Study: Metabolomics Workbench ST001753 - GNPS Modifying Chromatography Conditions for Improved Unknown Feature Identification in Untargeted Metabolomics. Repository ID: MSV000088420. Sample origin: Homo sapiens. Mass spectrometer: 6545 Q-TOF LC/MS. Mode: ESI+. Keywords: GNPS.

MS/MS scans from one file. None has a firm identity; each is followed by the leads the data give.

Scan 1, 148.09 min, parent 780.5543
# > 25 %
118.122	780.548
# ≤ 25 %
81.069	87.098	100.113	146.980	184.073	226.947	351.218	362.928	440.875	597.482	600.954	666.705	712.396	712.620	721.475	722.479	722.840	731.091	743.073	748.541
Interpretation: A weak lead: PC 36:5, C44H78NO8P, [M+H]+.
Peak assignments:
81.069 C6H9+
118.122 C6H16NO+
184.073 C5H15NO4P+
721.475 C41H70O8P+ loss of C3H9N
780.548 C44H79NO8P+ precursor

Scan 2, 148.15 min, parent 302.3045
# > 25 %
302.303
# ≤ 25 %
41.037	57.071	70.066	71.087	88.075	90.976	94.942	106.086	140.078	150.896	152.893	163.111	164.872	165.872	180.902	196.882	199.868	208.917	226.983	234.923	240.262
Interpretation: C18H40NO2+; most likely C18H39NO2 as [M+H]+. No structure assigned.

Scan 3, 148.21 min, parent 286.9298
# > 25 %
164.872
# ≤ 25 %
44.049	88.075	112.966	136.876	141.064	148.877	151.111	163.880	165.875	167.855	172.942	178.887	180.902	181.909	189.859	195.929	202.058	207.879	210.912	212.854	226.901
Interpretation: Likely inorganic or metal-containing ion. This scan alone may not settle the call.
